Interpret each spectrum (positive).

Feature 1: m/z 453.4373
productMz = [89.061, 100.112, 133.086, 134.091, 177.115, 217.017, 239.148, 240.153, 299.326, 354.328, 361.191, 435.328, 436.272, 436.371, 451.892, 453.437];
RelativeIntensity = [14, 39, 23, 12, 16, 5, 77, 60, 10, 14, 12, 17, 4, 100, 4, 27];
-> Fragments with one fitting formula: 100.112 C6H14N+, 89.061 C4H9O2+. tR 2.7 min.

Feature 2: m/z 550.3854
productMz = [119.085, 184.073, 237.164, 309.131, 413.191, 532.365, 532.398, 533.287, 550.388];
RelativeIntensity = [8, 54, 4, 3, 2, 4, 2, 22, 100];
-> Likely the lipid LPC 20:1 (C28H56NO7P, [M+H]+). Confidence 0.75. tR 2.5 min.
Annotated peaks: 550.388 precursor; 237.164 C18H21+; 184.073 C5H15NO4P+; 119.085 C9H11+

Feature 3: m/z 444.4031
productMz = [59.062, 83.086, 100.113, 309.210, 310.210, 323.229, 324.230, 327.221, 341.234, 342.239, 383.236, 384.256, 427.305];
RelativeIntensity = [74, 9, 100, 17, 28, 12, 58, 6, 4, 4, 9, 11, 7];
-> Fragments with one fitting formula: 100.113 C6H14N+, 83.086 C6H11+. tR 3.3 min.

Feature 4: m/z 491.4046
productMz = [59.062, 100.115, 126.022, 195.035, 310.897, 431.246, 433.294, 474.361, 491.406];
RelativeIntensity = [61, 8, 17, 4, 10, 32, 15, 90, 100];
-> The ion is C26H55N2O6+. Another ion of the same compound would help confirm this. tR 3.4 min.

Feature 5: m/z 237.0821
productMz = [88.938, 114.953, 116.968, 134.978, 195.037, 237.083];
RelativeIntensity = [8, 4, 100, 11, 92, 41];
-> Probably not a sample metabolite as such: calcium adduct ion, CaC8H21O3S+. Confidence 0.93. tR 3.6 min.

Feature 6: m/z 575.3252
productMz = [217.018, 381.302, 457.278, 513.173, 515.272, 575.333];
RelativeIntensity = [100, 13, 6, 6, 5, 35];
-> Candidate ion formulas, none certain: C29H53O7P2+ (74% of fragment height). tR 4.0 min.

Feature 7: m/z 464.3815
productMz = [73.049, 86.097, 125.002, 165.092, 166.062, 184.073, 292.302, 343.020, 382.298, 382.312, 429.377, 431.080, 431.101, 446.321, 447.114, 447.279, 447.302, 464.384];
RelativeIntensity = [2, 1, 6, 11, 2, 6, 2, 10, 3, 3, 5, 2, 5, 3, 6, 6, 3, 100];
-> Fragments with one fitting formula: 165.092 C10H13O2+, 86.097 C5H12N+. tR 3.7 min.

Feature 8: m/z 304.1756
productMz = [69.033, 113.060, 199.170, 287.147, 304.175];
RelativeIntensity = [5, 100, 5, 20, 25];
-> Tentatively C=C(C)C(=O)OCCOCCOCCOC(=O)C(=C)C or a related isomer (C14H22O6, [M+NH4]+). Class: Carboxylic acids and derivatives. Confidence 0.52. tR 3.6 min.
Annotated peaks: 304.175 precursor; 199.170 C12H23O2+; 113.060 C6H9O2+; 69.033 C4H5O+
Ranked candidates for C14H22O6 [M+NH4]+: 0.47 C=C(C)C(=O)OCCOCCOCCOC(=O)C(=C)C; 0.53 something else

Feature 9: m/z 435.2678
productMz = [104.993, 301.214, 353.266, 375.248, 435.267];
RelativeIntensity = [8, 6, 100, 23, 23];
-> Neutral losses: C2H4O2 to 375.248. Candidate ion formulas, none certain: C20H39N2O8+ (86% of fragment height). tR 2.8 min.

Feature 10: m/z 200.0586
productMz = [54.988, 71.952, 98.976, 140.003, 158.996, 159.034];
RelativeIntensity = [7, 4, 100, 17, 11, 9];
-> Probably not a sample metabolite as such: calcium adduct ion, CaC7H14NO3+. Confidence 0.58. tR 4.1 min.

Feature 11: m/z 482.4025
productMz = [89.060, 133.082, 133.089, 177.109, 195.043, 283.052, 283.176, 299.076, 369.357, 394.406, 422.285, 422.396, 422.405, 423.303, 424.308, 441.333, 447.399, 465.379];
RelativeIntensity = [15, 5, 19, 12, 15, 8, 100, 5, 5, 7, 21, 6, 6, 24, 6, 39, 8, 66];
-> C25H56NO7+; most likely C25H52O7 as [M+NH4]+. No structure assigned. A better scan would help confirm this. Confidence 0.88. tR 4.2 min.
Annotated peaks: 465.379 C25H53O7+; 283.176 C12H27O7+
Ranked candidates for C25H52O7 [M+NH4]+: 0.21 CCCCCCCCCCCCCOCCOCCOCCOCCOCCOCCO; 0.07 CCCCCCCCCCCC(C)OCCOCCOCCOCCOCCOCCO (in silico); 0.72 something else

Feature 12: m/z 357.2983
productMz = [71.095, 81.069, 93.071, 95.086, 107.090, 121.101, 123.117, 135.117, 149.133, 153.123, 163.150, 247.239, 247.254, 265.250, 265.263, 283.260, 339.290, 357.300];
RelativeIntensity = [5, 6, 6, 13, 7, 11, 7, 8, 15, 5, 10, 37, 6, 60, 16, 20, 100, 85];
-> The ion is C21H41O4+. A better scan would help confirm this. tR 3.2 min.

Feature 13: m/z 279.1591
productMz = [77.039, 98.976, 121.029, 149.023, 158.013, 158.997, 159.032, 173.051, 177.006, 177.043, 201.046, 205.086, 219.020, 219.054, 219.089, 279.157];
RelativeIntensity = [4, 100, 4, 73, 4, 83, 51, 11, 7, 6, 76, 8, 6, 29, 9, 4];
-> Probably not a sample metabolite as such: calcium adduct ion, CaC10H27N2O4+. Confidence 0.73. tR 4.2 min.

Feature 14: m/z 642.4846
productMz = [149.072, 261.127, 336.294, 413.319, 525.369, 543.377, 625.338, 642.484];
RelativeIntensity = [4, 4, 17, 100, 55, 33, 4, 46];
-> Candidate ion formulas, none certain: C34H70NNaO6P+ (71% of fragment height). tR 3.4 min.

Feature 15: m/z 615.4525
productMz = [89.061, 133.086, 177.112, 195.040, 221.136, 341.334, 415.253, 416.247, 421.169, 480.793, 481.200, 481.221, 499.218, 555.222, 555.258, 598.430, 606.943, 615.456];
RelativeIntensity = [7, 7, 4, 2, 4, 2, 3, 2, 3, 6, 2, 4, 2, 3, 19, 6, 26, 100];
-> Neutral losses: NH3 to 598.430. Fragments with one fitting formula: 89.061 C4H9O2+. Commonly read as 89.061 (polyethylene glycol unit), though other structures fit. tR 3.6 min.

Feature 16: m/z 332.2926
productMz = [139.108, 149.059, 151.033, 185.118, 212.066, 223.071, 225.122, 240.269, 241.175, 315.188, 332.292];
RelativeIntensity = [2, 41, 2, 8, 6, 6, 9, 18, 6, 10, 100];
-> Ion formula probably C20H39NNaO+. Another ion of the same compound would help confirm this. tR 3.7 min.

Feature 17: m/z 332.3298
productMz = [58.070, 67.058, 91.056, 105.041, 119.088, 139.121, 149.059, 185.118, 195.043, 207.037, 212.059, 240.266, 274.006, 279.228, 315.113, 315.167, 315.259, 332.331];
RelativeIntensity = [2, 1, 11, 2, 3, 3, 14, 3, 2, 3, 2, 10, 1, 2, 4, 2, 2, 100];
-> The ion is C23H42N+. A better scan would help confirm this. tR 4.1 min.

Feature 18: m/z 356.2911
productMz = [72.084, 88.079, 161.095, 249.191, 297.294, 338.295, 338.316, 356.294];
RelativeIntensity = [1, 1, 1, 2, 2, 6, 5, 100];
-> The ion is C22H39NNaO+. Another ion of the same compound would help confirm this. tR 3.4 min.

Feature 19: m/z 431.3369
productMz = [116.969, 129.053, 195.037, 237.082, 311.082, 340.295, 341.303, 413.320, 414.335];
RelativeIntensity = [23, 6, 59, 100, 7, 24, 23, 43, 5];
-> Ion formula probably C24H47O6+. Some main peaks are unassigned, so the spectrum may be mixed. tR 3.7 min.

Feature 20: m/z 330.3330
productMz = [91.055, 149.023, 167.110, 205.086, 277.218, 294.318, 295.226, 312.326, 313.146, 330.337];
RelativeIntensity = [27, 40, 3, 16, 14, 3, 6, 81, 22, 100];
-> Ion formula probably C20H44NO2+. tR 3.0 min.

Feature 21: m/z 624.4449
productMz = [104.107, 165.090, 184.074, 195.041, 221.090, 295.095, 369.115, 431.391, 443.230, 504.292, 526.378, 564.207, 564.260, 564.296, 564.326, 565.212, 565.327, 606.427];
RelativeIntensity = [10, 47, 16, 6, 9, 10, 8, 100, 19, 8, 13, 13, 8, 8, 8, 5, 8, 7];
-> C35H62NO8+; most likely C35H58O8 as [M+NH4]+. No structure assigned. Class: Prenol lipids. A better scan would help confirm this. Confidence 0.91. tR 3.2 min.
Annotated peaks: 431.391 C29H51O2+; 295.095 C18H15O4+; 184.074 C9H12O4+•
Ranked candidates for C35H58O8 [M+NH4]+: 0.20 Cc1c(C)c2c(c(C)c1OC1OC(C(=O)O)C(O)C(O)C1O)CCC(C)(CCCC(C)CCCC(C)CCCC(C)C)O2 (in silico); 0.80 something else

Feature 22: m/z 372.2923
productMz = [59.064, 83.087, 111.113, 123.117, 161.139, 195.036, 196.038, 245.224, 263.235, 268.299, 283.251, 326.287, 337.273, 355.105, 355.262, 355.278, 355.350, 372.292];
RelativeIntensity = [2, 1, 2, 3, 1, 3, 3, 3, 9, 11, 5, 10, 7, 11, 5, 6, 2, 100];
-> Neutral losses: CH2O2 to 326.287. Fragments with one fitting formula: 161.139 C6H17N4O+, 123.117 C9H15+. tR 2.7 min.

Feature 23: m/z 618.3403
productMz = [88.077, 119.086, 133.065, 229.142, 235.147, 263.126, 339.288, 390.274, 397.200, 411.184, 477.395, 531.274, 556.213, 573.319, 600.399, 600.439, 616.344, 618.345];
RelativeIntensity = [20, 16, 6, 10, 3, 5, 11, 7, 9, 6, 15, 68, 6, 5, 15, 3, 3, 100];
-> Fragments with one fitting formula: 119.086 C9H11+, 88.077 C4H10NO+. tR 3.1 min.

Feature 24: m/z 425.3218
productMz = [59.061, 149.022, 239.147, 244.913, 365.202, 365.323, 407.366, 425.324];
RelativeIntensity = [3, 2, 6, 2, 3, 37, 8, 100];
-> Ion formula probably C23H46NaO5+. Another ion of the same compound would help confirm this. tR 3.6 min.

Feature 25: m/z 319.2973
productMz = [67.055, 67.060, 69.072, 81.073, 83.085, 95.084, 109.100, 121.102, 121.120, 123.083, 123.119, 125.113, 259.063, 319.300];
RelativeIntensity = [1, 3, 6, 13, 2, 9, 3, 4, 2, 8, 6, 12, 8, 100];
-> Ion formula probably C22H39O+. A better scan would help confirm this. tR 4.0 min.

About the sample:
Species: Mus musculus
This injection: treatment: control diet; genotype: db/+ heterozygote; strain: BKS (C57BLKS/J); material: sciatic nerve; method: QTOF positive mode; time: 36 weeks of age
Project: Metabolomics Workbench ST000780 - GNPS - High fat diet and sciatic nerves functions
